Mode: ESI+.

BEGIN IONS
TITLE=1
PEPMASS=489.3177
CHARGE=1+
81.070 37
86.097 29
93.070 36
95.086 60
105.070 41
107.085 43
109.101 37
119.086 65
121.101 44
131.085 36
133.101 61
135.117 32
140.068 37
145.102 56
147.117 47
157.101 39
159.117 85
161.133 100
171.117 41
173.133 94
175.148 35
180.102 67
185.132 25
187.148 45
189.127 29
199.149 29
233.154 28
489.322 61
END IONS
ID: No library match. Ranked ion formulas (unconfirmed): C24H45N2O8+ (score 0.16, explains 96%). Low-mass fragments fit 173.133 C13H17+, 171.117 C13H15+, 161.133 C12H17+, 159.117 C12H15+, 157.101 C12H13+, 147.117 C11H15+, 145.102 C11H13+, 135.117 C10H15+, 133.101 C10H13+, 131.085 C10H11+, 121.101 C9H13+, 119.086 C9H11+, 109.101 C8H13+, 107.085 C8H11+, 105.070 C8H9+, 95.086 C7H11+, 93.070 C7H9+, 86.097 C5H12N+, 81.070 C6H9+. Elutes at 3.6 min.

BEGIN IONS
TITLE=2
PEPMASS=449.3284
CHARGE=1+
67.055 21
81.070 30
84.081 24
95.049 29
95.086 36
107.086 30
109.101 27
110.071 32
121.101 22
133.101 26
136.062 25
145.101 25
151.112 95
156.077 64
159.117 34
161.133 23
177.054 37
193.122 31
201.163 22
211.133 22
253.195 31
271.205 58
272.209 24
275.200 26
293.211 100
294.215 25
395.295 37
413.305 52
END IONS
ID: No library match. No confident formula. Precursor loses 3 H2O to 395.295. Low-mass fragments fit 161.133 C12H17+, 159.117 C12H15+, 145.101 C11H13+, 133.101 C10H13+, 121.101 C9H13+, 109.101 C8H13+, 107.086 C8H11+, 95.086 C7H11+, 84.081 C5H10N+, 81.070 C6H9+, 67.055 C5H7+. Elutes at 3.6 min.

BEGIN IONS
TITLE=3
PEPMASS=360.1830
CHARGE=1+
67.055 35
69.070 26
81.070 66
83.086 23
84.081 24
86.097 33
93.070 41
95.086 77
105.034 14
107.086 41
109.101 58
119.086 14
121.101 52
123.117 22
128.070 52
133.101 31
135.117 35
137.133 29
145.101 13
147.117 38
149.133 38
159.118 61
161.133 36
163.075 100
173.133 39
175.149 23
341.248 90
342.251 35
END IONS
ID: Ion formula probably C20H26NO5+. A better scan would help confirm this. Confidence 0.81. Elutes at 3.6 min.
Peaks:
- m/z 67.055 C5H7+
- m/z 69.070 C5H9+
- m/z 81.070 C6H9+
- m/z 83.086 C6H11+
- m/z 93.070 C7H9+
- m/z 95.086 C7H11+
- m/z 105.034 C7H5O+
- m/z 107.086 C8H11+
- m/z 109.101 C8H13+
- m/z 119.086 C9H11+
- m/z 121.101 C9H13+
- m/z 123.117 C9H15+
- m/z 133.101 C10H13+
- m/z 135.117 C10H15+
- m/z 137.133 C10H17+
- m/z 145.101 C11H13+
- m/z 147.117 C11H15+
- m/z 149.133 C11H17+
- m/z 159.118 C12H15+
- m/z 161.133 C12H17+
- m/z 163.075 C10H11O2+
- m/z 173.133 C13H17+
- m/z 175.149 C13H19+

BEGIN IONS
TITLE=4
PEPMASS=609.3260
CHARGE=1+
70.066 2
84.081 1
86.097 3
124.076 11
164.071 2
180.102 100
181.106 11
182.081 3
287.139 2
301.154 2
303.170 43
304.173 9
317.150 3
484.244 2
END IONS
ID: Ion formula probably C33H45N4O7+. Class: Tetrapyrroles and derivatives. Confidence 0.87. Elutes at 3.6 min.
Peaks:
- m/z 124.076 C7H10NO+
- m/z 180.102 C10H14NO2+
- m/z 303.170 C17H23N2O3+

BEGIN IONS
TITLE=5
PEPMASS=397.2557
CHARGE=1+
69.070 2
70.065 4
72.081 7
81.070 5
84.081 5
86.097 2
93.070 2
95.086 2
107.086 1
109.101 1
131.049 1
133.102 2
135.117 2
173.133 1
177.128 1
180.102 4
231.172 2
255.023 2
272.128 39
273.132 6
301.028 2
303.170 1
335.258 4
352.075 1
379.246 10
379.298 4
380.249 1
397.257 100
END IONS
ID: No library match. No confident formula. Precursor loses H2O to 379.246. Low-mass fragments fit 84.081 C5H10N+, 81.070 C6H9+, 72.081 C4H10N+, 70.065 C4H8N+. Elutes at 3.6 min.

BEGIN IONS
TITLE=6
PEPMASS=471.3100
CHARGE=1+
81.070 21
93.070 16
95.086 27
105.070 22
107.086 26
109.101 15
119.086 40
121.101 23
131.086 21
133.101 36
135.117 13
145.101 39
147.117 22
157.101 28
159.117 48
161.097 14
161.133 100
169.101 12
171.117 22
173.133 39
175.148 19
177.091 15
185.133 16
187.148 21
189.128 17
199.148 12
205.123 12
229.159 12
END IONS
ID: Ion C29H43O5+, likely [M+H]+ of C29H42O5; structure open. Confidence 0.86. Elutes at 3.6 min.
Peaks:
- m/z 81.070 C6H9+
- m/z 93.070 C7H9+
- m/z 95.086 C7H11+
- m/z 105.070 C8H9+
- m/z 107.086 C8H11+
- m/z 109.101 C8H13+
- m/z 119.086 C9H11+
- m/z 121.101 C9H13+
- m/z 131.086 C10H11+
- m/z 133.101 C10H13+
- m/z 135.117 C10H15+
- m/z 145.101 C11H13+
- m/z 147.117 C11H15+
- m/z 157.101 C12H13+
- m/z 159.117 C12H15+
- m/z 161.097 C11H13O+
- m/z 161.133 C12H17+
- m/z 169.101 C13H13+
- m/z 171.117 C13H15+
- m/z 173.133 C13H17+
- m/z 175.148 C13H19+
- m/z 177.091 C11H13O2+
- m/z 185.133 C14H17+
- m/z 187.148 C14H19+
- m/z 189.128 C13H17O+
- m/z 199.148 C15H19+
- m/z 205.123 C13H17O2+
- m/z 229.159 C16H21O+

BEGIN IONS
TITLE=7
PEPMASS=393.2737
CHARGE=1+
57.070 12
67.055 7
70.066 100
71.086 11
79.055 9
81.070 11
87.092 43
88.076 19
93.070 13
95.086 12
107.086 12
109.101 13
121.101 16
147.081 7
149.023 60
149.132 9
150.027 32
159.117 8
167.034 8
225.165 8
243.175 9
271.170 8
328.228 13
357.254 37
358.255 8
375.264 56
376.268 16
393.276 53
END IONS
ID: Ion C22H37N2O4+, likely [M+H]+ of C22H36N2O4; structure open. Confidence 0.81. Elutes at 3.6 min.
Peaks:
- m/z 57.070 C4H9+
- m/z 67.055 C5H7+
- m/z 70.066 C4H8N+
- m/z 71.086 C5H11+
- m/z 79.055 C6H7+
- m/z 81.070 C6H9+
- m/z 87.092 C4H11N2+
- m/z 88.076 C4H10NO+
- m/z 93.070 C7H9+
- m/z 95.086 C7H11+
- m/z 107.086 C8H11+
- m/z 109.101 C8H13+
- m/z 121.101 C9H13+
- m/z 147.081 C10H11O+
- m/z 149.023 C8H5O3+
- m/z 149.132 C11H17+
- m/z 159.117 C12H15+
- m/z 167.034 C8H7O4+
- m/z 243.175 C17H23O+
- m/z 328.228 C21H30NO2+ loss of CH7NO2
- m/z 357.254 C22H33N2O2+ loss of 2 H2O
- m/z 375.264 C22H35N2O3+ loss of H2O
- m/z 393.276 C22H37N2O4+ (precursor)

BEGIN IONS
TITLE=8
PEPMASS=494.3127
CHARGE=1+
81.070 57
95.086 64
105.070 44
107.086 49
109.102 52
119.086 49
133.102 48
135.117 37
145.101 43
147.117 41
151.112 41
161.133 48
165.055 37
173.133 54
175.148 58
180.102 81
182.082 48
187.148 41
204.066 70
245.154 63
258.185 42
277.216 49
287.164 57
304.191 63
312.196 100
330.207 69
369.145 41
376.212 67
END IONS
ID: Ion formula probably C27H44NO7+. Confidence 0.57. Elutes at 3.6 min.
Peaks:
- m/z 81.070 C6H9+
- m/z 95.086 C7H11+
- m/z 105.070 C8H9+
- m/z 107.086 C8H11+
- m/z 109.102 C8H13+
- m/z 119.086 C9H11+
- m/z 133.102 C10H13+
- m/z 135.117 C10H15+
- m/z 145.101 C11H13+
- m/z 147.117 C11H15+
- m/z 151.112 C10H15O+
- m/z 161.133 C12H17+
- m/z 165.055 C9H9O3+
- m/z 173.133 C13H17+
- m/z 175.148 C13H19+
- m/z 180.102 C10H14NO2+
- m/z 182.082 C9H12NO3+
- m/z 187.148 C14H19+
- m/z 204.066 C11H10NO3+
- m/z 245.154 C16H21O2+
- m/z 258.185 C17H24NO+
- m/z 277.216 C18H29O2+
- m/z 287.164 C18H23O3+
- m/z 304.191 C18H26NO3+
- m/z 312.196 C17H28O5+•
- m/z 330.207 C20H28NO3+
- m/z 376.212 C21H30NO5+
Possible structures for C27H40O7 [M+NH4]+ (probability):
- C=C1CCC2C3CC=C4CC(OC5OC(C(=O)OC)C(O)C(O)C5O)CCC4(C)C3CCC12C (0.07)
- C=C1CCC2C3CC=C4CC(OC5OC(C(=O)CO)C(O)C(O)C5O)CCC4(C)C3CCC12C (0.05)
- none of these (0.88)

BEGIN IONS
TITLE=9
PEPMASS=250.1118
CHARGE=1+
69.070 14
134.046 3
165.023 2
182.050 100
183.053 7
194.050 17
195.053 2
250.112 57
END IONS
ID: Tentatively N-(3-methylbut-2-enyl)-2-methylsulfanyl-7H-purin-6-amine, CSc1nc(NCC=C(C)C)c2[nH]cnc2n1 (C11H15N5S, [M+H]+). Confidence 0.62. Elutes at 3.6 min.
Peaks:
- m/z 69.070 C5H9+
- m/z 182.050 C6H8N5S+ loss of C5H8
- m/z 194.050 C7H8N5S+ loss of C4H8
- m/z 250.112 C11H16N5S+ (precursor)
Possible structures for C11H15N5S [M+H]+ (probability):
- N-(3-methylbut-2-enyl)-2-methylsulfanyl-7H-purin-6-amine, CSc1nc(NCC=C(C)C)c2[nH]cnc2n1 (0.62)
- none of these (0.38)

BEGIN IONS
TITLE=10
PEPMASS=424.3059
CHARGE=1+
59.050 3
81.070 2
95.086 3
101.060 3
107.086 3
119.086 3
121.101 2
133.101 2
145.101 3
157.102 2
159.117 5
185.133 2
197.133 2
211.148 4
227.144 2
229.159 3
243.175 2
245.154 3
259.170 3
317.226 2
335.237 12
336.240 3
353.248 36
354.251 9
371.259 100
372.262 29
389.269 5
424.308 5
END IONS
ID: Likely 3-Dehydrocholic acid, CC(CCC(=O)O)C1CCC2C3C(O)CC4CC(=O)CCC4(C)C3CC(O)C12C or a close isomer (C24H38O5, [M+NH4]+). Class: Steroids and steroid derivatives. Confidence 0.88. Elutes at 3.6 min.
Peaks:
- m/z 159.117 C12H15+
- m/z 335.237 C24H31O+ loss of H11NO4
- m/z 353.248 C24H33O2+ loss of H9NO3
- m/z 371.259 C24H35O3+ loss of 2 H2O + NH3
- m/z 389.269 C24H37O4+ loss of H2O + NH3
- m/z 424.308 C24H42NO5+ (precursor)
Possible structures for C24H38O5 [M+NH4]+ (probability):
- 3-Dehydrocholic acid, CC(CCC(=O)O)C1CCC2C3C(O)CC4CC(=O)CCC4(C)C3CC(O)C12C (0.39)
- none of these (0.61)

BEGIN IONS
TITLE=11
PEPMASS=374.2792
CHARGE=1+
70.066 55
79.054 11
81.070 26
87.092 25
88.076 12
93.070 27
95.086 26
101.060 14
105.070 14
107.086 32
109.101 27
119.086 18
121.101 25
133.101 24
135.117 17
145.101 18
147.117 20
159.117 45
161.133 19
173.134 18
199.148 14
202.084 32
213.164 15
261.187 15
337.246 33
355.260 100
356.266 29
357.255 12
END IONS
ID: Ion formula probably C22H36N3O2+. Confidence 0.53. Elutes at 3.6 min.
Peaks:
- m/z 70.066 C4H8N+
- m/z 79.054 C6H7+
- m/z 81.070 C6H9+
- m/z 87.092 C4H11N2+
- m/z 88.076 C4H10NO+
- m/z 93.070 C7H9+
- m/z 95.086 C7H11+
- m/z 101.060 C5H9O2+
- m/z 105.070 C8H9+
- m/z 107.086 C8H11+
- m/z 109.101 C8H13+
- m/z 119.086 C9H11+
- m/z 121.101 C9H13+
- m/z 133.101 C10H13+
- m/z 135.117 C10H15+
- m/z 145.101 C11H13+
- m/z 147.117 C11H15+
- m/z 159.117 C12H15+
- m/z 161.133 C12H17+
- m/z 173.134 C13H17+
- m/z 199.148 C15H19+
- m/z 213.164 C16H21+
- m/z 357.255 C22H33N2O2+ loss of NH3

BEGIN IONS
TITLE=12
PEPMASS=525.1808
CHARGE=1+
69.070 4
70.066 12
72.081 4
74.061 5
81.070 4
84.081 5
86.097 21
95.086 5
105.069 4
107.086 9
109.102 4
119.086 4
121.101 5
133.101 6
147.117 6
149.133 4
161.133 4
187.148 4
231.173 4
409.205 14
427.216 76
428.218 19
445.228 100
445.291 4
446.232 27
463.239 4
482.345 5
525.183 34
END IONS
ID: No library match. No confident formula. Low-mass fragments fit 147.117 C11H15+, 133.101 C10H13+, 121.101 C9H13+, 107.086 C8H11+, 95.086 C7H11+, 86.097 C5H12N+, 84.081 C5H10N+, 74.061 C3H8NO+, 70.066 C4H8N+. Elutes at 3.7 min.

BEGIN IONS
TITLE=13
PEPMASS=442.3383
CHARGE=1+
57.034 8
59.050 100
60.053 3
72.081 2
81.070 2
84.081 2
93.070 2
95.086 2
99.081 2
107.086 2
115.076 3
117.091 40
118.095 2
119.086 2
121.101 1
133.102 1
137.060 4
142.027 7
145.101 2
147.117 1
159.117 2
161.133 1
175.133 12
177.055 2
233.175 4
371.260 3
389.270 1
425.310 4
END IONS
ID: Likely PPG (7), CC(O)COC(C)COC(C)COC(C)COC(C)COC(C)COC(C)CO (C21H44O8, [M+NH4]+). Class: Organooxygen compounds. Confidence 0.84. Elutes at 3.7 min.
Peaks:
- m/z 57.034 C3H5O+
- m/z 59.050 C3H7O+
- m/z 117.091 C6H13O2+
- m/z 137.060 C8H9O2+
- m/z 175.133 C9H19O3+
- m/z 233.175 C12H25O4+
- m/z 425.310 C21H45O8+ loss of NH3
Possible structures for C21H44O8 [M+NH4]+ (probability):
- PPG (7), CC(O)COC(C)COC(C)COC(C)COC(C)COC(C)COC(C)CO (0.84)
- CC(O)COCC(C)OCC(C)OCC(C)OCC(C)OCC(C)OCC(C)O (0.03)
- none of these (0.13)

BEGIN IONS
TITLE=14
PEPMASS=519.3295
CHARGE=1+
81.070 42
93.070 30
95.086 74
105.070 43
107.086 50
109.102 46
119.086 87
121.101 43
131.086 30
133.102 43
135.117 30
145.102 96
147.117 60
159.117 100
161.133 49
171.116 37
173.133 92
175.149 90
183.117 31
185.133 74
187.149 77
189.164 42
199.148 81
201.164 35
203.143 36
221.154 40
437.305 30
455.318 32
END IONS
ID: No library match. No confident formula. Low-mass fragments fit 173.133 C13H17+, 171.116 C13H15+, 161.133 C12H17+, 159.117 C12H15+, 147.117 C11H15+, 145.102 C11H13+, 135.117 C10H15+, 133.102 C10H13+, 131.086 C10H11+, 121.101 C9H13+, 119.086 C9H11+, 109.102 C8H13+, 107.086 C8H11+, 105.070 C8H9+, 95.086 C7H11+, 93.070 C7H9+, 81.070 C6H9+. Elutes at 3.7 min.

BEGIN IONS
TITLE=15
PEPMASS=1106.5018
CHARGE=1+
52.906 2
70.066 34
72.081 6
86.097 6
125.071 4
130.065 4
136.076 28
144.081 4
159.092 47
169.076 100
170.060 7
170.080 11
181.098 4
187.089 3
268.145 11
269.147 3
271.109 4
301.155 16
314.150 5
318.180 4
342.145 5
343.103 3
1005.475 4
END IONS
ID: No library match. No confident formula. Low-mass fragments fit 159.092 C10H11N2+, 136.076 C8H10NO+, 86.097 C5H12N+, 72.081 C4H10N+, 70.066 C4H8N+. Elutes at 3.7 min.

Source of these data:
Source: Mus musculus
Instrument: Q Exactive
Material: feces
Strain: C57BL/6N
Method: C18 UHPLC, Q Exactive, positive mode
Dataset: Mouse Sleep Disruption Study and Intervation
Tags: Sleep Disruption
